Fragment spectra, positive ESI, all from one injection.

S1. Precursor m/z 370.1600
184.0732,100.0 "C5H15NO4P+";
104.1070,59.0 "C5H14NO+";
86.0965,19.5 "C5H12N+";
136.0614,13.7;
272.9701,11.8;
124.9998,9.9 "C2H6O4P+";
370.1617,8.2 "C14H29NO8P+ precursor";
60.0812,7.8 "C3H10N+";
290.9794,3.9;
352.1535,2.9;
185.0762,2.6;
276.1477,2.1;
187.0962,2.0;
258.1094,2.0;
226.8914,1.9;
223.0259,1.8;
348.1463,1.8;
130.0985,1.7;
194.9761,1.6
Identity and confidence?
Tentatively the lipid LPC 6:1;O (C14H28NO8P, [M+H]+). Elutes at 0.4 min.

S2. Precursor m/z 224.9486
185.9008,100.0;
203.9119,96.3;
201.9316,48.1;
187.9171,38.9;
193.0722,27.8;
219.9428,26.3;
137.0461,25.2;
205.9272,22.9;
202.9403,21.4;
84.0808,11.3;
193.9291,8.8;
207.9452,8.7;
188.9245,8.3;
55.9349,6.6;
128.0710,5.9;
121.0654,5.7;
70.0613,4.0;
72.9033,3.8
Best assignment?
Likely inorganic or metal-containing ion. Elutes at 0.4 min.

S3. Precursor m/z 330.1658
116.0705,100.0 "C5H10NO2+";
72.0811,33.2 "C4H10N+";
70.0654,17.0 "C4H8N+";
169.0969,12.4 "C8H13N2O2+";
215.1030,12.0 "C9H15N2O4+";
231.0976,10.2 "C9H15N2O5+ loss of C5H9NO";
187.1074,7.5 "C8H15N2O3+";
196.0604,5.5 "C9H10NO4+";
88.0393,2.1;
117.0742,1.6;
189.0756,1.2;
84.0812,1.1;
213.0859,1.1
What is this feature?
[M+H]+ of C14H23N3O6; probably Val-Asp-Pro, CC(C)C(N)C(=O)NC(CC(=O)O)C(=O)N1CCCC1C(=O)O or a near isomer. Likely class: Carboxylic acids and derivatives. Elutes at 0.4 min.
Structure candidates for C14H23N3O6 [M+H]+, most likely first: Val-Asp-Pro, CC(C)C(N)C(=O)NC(CC(=O)O)C(=O)N1CCCC1C(=O)O: 0.78; not listed: 0.22

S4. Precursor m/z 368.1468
184.0732,100.0 "C5H15NO4P+";
104.1069,67.3 "C5H14NO+";
86.0964,18.6 "C5H12N+";
368.1474,8.8 "C14H27NO8P+ precursor";
111.0438,7.6 "C6H7O2+";
124.9998,6.1 "C2H6O4P+";
185.0795,5.3;
60.0811,5.1 "C3H10N+";
70.0655,2.4;
173.0918,1.8;
105.1104,1.8;
185.0961,1.7
What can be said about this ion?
Tentative composition C14H27NO8P+. Another ion of the same compound would help confirm this. Elutes at 0.4 min.

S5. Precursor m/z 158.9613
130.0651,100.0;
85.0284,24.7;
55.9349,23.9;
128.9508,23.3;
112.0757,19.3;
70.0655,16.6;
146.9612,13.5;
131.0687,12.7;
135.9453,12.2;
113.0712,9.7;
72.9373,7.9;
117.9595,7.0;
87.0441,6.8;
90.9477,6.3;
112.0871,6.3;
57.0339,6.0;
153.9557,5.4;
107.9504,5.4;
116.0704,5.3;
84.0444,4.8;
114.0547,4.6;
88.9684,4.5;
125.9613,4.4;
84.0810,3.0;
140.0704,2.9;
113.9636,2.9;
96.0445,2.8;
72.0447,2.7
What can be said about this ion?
Probably not a sample metabolite as such: iron adduct ion, FeC3H5NO3+. This scan alone may not settle the call. Elutes at 0.4 min.

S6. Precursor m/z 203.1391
86.0965,100.0 "C5H12N+";
157.0760,74.6;
132.1018,38.8 "C6H14NO2+ loss of C3H5NO";
85.0285,34.2 "C4H5O2+";
142.0858,31.8 "C7H12NO2+ loss of C2H7NO";
184.0971,29.6;
116.0340,27.5 "C4H6NO3+ loss of C5H13N";
115.0505,20.1 "C4H7N2O2+ loss of C5H12O";
124.0757,19.6 "C7H10NO+ loss of C2H9NO2";
130.0650,18.9;
60.0448,17.5 "C2H6NO+";
98.0238,16.9 "C4H4NO2+";
70.0656,9.1 "C4H8N+";
129.1386,8.9 "C7H17N2+ loss of C2H2O3";
112.1121,8.7 "C7H14N+ loss of C2H5NO3";
185.9011,7.9;
73.0288,7.8 "C3H5O2+";
116.0702,7.8 "C5H10NO2+ loss of C4H9NO";
185.0997,7.6;
100.0392,7.0 "C4H6NO2+";
60.0812,6.4 "C3H10N+";
70.0291,6.1 "C3H4NO+";
158.1284,6.0;
185.9233,5.8;
95.0492,5.8 "C6H7O+";
179.9904,5.6;
138.0551,5.1;
72.0447,5.0 "C3H6NO+"
Best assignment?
The ion is C9H19N2O3+. This scan alone may not settle the call. Elutes at 0.6 min.
Structure candidates for C9H18N2O3 [M+H]+, most likely first: Ala-Leu, CC(C)CC(NC(=O)C(C)N)C(=O)O: 0.19; Ala-Ile, CCC(C)C(NC(=O)C(C)N)C(=O)O: 0.03; not listed: 0.78

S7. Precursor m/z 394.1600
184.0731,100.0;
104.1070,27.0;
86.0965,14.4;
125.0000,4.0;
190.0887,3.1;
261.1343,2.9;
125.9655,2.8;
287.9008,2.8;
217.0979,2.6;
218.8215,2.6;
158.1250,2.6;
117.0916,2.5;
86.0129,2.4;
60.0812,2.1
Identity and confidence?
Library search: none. Candidate ion formulas, none certain: C14H30NNaO8P+, score 0.23. Low-mass fragments fit 104.1070 C5H14NO+, 86.0965 C5H12N+. Possible markers: 104.1070 (choline). Elutes at 0.5 min.

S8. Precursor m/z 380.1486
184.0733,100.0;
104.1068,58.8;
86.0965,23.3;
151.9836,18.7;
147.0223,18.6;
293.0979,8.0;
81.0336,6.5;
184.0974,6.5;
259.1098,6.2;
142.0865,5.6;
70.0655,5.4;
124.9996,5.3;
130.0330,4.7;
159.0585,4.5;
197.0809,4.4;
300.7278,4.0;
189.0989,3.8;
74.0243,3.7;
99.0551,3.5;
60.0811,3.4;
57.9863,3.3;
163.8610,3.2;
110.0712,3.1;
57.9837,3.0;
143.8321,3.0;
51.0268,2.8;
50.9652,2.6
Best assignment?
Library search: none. No formula scored well. Low-mass fragments fit 142.0865 C7H12NO2+, 104.1068 C5H14NO+, 86.0965 C5H12N+, 81.0336 C5H5O+, 70.0655 C4H8N+. Possible markers: 104.1068 (choline). Elutes at 0.5 min.

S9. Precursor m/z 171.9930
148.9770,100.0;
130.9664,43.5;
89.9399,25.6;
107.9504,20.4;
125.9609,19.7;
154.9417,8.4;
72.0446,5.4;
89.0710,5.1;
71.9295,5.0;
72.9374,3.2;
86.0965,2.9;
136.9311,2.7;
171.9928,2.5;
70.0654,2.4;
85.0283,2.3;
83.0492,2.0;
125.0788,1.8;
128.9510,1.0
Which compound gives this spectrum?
Likely inorganic or metal-containing ion. Elutes at 0.6 min.

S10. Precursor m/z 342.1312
184.0733,100.0 "C5H15NO4P+";
104.1069,90.0 "C5H14NO+";
70.0654,38.4 "C4H8N+";
86.0964,17.7 "C5H12N+";
342.1311,16.4 "C12H25NO8P+ precursor";
199.1076,13.9;
227.1034,13.5 "C8H20O5P+";
116.0710,5.2 "C5H10NO2+";
85.0286,4.8 "C4H5O2+";
201.0762,4.5 "C9H13O5+";
213.9338,4.0;
60.0810,3.6;
159.0654,3.3;
156.0776,3.2;
162.0752,2.6;
105.1095,2.4
Best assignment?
C12H25NO8P+; most likely C12H24NO8P as [M+H]+. No structure assigned. Likely class: Glycerophospholipids. Elutes at 0.4 min.
Structure candidates, most likely first: CC(=O)OCC(COP(=O)([O-])OCC[N+](C)(C)C)OC(C)=O as [M+H]+: 0.48; CC(=O)OC(C)C(=O)OCCOP(=O)(O)OCC[N+](C)(C)C as [M+H]+: 0.06; not listed: 0.46

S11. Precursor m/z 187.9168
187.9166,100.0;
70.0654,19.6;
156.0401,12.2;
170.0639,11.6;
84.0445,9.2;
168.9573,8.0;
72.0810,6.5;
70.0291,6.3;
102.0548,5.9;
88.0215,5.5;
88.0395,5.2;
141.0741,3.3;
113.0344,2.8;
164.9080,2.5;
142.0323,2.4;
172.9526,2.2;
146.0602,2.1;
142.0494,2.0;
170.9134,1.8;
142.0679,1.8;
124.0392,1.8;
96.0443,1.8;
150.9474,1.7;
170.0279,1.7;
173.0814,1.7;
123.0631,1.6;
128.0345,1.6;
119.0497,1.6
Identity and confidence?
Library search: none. No formula scored well. Elutes at 0.4 min.

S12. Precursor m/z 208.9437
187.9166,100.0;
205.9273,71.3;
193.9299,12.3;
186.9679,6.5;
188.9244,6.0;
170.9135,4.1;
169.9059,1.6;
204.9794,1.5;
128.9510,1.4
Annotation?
Likely inorganic or metal-containing ion. Elutes at 0.6 min.

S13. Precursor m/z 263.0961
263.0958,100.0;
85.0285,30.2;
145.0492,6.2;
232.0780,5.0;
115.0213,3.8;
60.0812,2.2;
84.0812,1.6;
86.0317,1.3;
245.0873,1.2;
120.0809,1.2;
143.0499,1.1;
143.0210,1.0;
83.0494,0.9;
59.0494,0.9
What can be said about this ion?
The ion is C12H15N4OS+. Elutes at 0.5 min.

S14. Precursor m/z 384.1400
184.0732,100.0 "C5H15NO4P+";
104.1069,87.3 "C5H14NO+";
86.0965,26.0 "C5H12N+";
384.1411,9.8 "C14H27NO9P+ precursor";
124.9998,7.5 "C2H6O4P+";
134.0269,7.2;
60.0811,4.1 "C3H10N+";
156.0768,3.6;
99.0441,3.3;
136.0621,2.9;
110.0712,2.9;
201.0761,2.7;
70.0652,2.3;
339.1510,2.3;
272.9700,1.9;
280.0764,1.8;
132.8621,1.7;
105.1106,1.7
Which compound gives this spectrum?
Tentatively the lipid LPC 6:2;O2 (C14H26NO9P, [M+H]+). Elutes at 0.4 min.

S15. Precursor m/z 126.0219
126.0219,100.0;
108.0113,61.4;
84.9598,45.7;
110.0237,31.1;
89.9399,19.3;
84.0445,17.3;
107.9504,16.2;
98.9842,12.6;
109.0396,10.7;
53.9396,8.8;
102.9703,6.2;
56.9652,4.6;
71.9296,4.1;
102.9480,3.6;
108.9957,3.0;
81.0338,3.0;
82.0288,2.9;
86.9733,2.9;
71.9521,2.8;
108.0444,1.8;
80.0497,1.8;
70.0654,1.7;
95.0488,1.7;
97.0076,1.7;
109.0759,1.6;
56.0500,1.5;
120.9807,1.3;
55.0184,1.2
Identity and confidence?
Taurine, NCCS(=O)(=O)O; C2H7NO3S, [M+H]+. No standard was run. Elutes at 0.4 min.

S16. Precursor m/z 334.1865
334.1848,100.0 "C15H28NO7+ precursor";
85.0285,87.9 "C4H5O2+";
137.0596,54.7 "C8H9O2+";
173.0810,25.9 "C8H13O4+";
60.0811,10.6 "C3H10N+";
155.0701,9.9 "C8H11O3+";
109.0646,9.3 "C7H9O+";
70.0654,8.4 "C4H8N+";
113.0602,7.0 "C6H9O2+";
216.9762,6.5;
84.0808,6.2 "C5H10N+";
53.9493,4.7;
50.9497,3.8
What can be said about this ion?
Tentatively the lipid CAR 8:1;O3 (C15H27NO7, [M+H]+). Elutes at 0.5 min.

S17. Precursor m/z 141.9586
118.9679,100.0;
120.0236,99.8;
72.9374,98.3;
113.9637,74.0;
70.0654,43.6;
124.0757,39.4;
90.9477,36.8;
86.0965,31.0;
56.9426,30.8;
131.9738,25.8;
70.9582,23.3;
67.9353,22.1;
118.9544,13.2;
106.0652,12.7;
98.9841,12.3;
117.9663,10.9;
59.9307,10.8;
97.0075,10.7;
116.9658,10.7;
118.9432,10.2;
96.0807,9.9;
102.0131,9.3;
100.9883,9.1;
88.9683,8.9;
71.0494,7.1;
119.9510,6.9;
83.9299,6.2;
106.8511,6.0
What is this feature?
Likely inorganic or metal-containing ion. Elutes at 0.6 min.

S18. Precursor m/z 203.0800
85.0285,100.0 "C4H5O2+";
157.0760,58.8 "C10H9N2+ loss of CH2O2";
203.0814,47.8 "C11H11N2O2+ precursor";
60.0812,16.8;
145.0495,14.7;
70.0654,9.6;
116.0705,9.6;
130.0649,8.9 "C9H8N+ loss of C2H3NO2";
88.0869,7.7;
158.1286,5.7;
144.1017,3.7;
84.0444,3.6;
185.9010,3.6;
185.0709,3.2;
158.0794,3.1;
179.9903,2.1;
138.0549,1.9;
158.0927,1.7;
71.0607,1.6;
115.0865,1.4;
158.0602,1.1;
187.9168,1.1
Which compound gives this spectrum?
C11H11N2O2+; most likely C11H10N2O2 as [M+H]+. No structure assigned. Elutes at 0.4 min.

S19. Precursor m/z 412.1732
184.0733,100.0 "C5H15NO4P+";
104.1070,61.9 "C5H14NO+";
86.0965,17.3 "C5H12N+";
412.1720,9.5 "C16H31NO9P+ precursor";
136.0618,5.8;
124.9998,5.6 "C2H6O4P+";
60.0813,5.5 "C3H10N+";
70.0654,3.0;
185.0764,2.4;
80.9853,1.3;
81.0698,1.3;
150.8743,1.3
Which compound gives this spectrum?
Tentatively the lipid LPC 8:2;O2 (C16H30NO9P, [M+H]+). Elutes at 0.4 min.

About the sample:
Sample origin: Mus musculus
Instrument: Q Exactive
Preparation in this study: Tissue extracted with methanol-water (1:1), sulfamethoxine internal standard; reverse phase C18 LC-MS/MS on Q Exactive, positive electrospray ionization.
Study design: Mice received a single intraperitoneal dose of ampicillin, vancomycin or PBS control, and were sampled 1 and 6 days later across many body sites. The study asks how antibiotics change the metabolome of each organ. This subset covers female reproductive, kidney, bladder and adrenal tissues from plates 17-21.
Run details: sex: female; extract: methanol-water (1:1); method: C18 reverse phase, positive ESI, Q Exactive; material: kidney
Title: ABX 3D Mouse Plates 17-21
